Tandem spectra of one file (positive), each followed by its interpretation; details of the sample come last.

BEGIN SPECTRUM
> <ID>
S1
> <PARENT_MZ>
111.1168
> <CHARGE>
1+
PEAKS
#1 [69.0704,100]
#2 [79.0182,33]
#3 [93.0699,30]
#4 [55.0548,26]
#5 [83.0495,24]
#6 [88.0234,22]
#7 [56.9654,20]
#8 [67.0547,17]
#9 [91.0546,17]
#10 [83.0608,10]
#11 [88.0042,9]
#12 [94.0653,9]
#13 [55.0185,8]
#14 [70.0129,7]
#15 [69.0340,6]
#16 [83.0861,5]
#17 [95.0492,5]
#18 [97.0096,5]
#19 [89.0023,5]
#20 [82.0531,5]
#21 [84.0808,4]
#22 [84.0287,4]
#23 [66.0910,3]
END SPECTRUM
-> Composition C8H15+; not identified further. RT = 485 s

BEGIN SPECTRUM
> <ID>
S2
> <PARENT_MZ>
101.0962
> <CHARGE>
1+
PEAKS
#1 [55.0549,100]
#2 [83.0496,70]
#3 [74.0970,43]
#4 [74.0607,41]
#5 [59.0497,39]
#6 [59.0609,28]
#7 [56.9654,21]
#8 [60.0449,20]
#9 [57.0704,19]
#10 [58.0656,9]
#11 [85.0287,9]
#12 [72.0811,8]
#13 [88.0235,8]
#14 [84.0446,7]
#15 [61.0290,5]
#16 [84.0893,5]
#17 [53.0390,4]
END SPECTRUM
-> Likely formula C6H12O ([M+H]+, ion C6H13O+). RT = 486 s

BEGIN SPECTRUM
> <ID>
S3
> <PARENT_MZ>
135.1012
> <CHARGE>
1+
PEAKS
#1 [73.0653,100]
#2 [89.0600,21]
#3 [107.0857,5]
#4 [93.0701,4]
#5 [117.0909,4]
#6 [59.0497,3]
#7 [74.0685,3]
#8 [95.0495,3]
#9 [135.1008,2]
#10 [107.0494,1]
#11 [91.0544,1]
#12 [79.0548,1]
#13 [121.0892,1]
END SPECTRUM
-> [M+H]+ of C6H14O3, probably 2-(2-Ethoxyethoxy)ethanol, CCOCCOCCO. Class: Organooxygen compounds. (p = 0.80). RT = 486 s.
Peak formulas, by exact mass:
  73.0653 C4H9O+ (piece *CCOCC)
  89.0600 C4H9O2+
  135.1008 precursor
Structure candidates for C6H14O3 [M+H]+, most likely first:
  2-(2-Ethoxyethoxy)ethanol, CCOCCOCCO: 0.80
  not listed: 0.20

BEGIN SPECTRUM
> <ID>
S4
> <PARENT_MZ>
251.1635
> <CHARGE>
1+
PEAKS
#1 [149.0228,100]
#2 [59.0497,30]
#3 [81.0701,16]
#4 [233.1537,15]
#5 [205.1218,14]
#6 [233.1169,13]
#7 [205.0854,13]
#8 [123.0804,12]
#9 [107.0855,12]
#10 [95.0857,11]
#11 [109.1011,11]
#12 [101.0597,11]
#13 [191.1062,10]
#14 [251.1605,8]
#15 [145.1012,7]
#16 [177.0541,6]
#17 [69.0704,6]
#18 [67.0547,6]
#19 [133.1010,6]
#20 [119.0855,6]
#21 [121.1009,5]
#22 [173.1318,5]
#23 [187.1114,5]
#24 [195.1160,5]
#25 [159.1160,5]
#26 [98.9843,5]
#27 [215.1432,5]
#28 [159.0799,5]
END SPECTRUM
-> Likely formula C15H22O3 ([M+H]+, ion C15H23O3+). (p = 0.88). RT = 487 s.
Peak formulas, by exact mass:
  59.0497 C3H7O+
  67.0547 C5H7+
  69.0704 C5H9+
  81.0701 C6H9+
  95.0857 C7H11+
  101.0597 C5H9O2+
  107.0855 C8H11+
  109.1011 C8H13+
  119.0855 C9H11+
  121.1009 C9H13+
  123.0804 C8H11O+
  133.1010 C10H13+
  145.1012 C11H13+
  159.1160 C12H15+
  173.1318 C13H17+
  187.1114 C13H15O+
  191.1062 C12H15O2+
  205.1218 C13H17O2+
  215.1432 C15H19O+
  233.1537 C15H21O2+

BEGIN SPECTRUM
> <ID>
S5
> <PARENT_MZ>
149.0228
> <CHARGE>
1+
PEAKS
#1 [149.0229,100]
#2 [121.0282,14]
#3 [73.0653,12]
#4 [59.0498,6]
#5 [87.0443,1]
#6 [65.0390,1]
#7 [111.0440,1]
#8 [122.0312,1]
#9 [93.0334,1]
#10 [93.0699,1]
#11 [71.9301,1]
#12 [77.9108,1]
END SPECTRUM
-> Composition C8H5O3+; not identified further. RT = 490 s

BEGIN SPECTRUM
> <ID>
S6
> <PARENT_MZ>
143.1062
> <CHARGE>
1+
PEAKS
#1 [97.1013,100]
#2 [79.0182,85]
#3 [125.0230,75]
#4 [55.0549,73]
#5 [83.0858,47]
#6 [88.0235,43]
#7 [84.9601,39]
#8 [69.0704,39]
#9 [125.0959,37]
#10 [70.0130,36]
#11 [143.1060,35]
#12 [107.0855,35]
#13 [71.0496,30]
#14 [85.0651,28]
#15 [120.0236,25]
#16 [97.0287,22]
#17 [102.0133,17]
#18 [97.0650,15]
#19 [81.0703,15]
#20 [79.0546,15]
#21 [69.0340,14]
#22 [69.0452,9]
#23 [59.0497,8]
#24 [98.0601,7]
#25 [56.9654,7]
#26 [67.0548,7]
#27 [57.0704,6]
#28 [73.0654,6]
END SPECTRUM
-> Likely formula C8H14O2 ([M+H]+, ion C8H15O2+). (p = 0.83). RT = 491 s.
Peak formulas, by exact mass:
  55.0549 C4H7+
  57.0704 C4H9+
  59.0497 C3H7O+
  67.0548 C5H7+
  69.0340 C4H5O+
  69.0704 C5H9+
  71.0496 C4H7O+
  73.0654 C4H9O+
  79.0546 C6H7+
  81.0703 C6H9+
  83.0858 C6H11+
  85.0651 C5H9O+
  97.0650 C6H9O+
  97.1013 C7H13+
  107.0855 C8H11+
  125.0959 C8H13O+
  143.1060 precursor

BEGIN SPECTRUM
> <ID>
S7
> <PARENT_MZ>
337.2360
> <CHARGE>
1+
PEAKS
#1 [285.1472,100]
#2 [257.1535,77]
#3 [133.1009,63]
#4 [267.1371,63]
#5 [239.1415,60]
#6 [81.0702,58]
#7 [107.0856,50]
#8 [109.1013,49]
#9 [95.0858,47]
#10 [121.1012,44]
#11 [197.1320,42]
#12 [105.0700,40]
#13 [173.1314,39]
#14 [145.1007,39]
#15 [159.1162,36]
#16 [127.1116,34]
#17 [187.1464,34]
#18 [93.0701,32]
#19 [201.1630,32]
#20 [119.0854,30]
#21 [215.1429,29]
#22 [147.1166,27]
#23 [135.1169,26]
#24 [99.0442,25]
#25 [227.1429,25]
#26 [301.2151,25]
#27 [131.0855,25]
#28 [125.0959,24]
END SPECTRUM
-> Likely formula C20H32O4 ([M+H]+, ion C20H33O4+). (p = 0.96). RT = 492 s.
Peak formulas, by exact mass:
  81.0702 C6H9+
  93.0701 C7H9+
  95.0858 C7H11+
  99.0442 C5H7O2+
  105.0700 C8H9+
  107.0856 C8H11+
  109.1013 C8H13+
  119.0854 C9H11+
  121.1012 C9H13+
  125.0959 C8H13O+
  127.1116 C8H15O+
  131.0855 C10H11+
  133.1009 C10H13+
  135.1169 C10H15+
  145.1007 C11H13+
  147.1166 C11H15+
  159.1162 C12H15+
  173.1314 C13H17+
  201.1630 C15H21+
  257.1535 C17H21O2+
  301.2151 C20H29O2+

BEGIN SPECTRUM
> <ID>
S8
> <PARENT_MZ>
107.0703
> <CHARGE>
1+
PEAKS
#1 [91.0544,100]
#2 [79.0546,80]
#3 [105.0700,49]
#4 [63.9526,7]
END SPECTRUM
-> Composition C4H11O3+; not identified further. A better scan would help confirm this. Some main peaks are unassigned, so the spectrum may be mixed. RT = 492 s

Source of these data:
Organisms in the study include: Bacteria, Fungi
Instrument: Q Exactive Plus
Study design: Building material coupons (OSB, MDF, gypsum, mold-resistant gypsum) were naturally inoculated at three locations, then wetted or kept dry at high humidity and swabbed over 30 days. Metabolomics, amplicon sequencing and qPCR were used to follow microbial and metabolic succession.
Material: building material coupon swab
Setting: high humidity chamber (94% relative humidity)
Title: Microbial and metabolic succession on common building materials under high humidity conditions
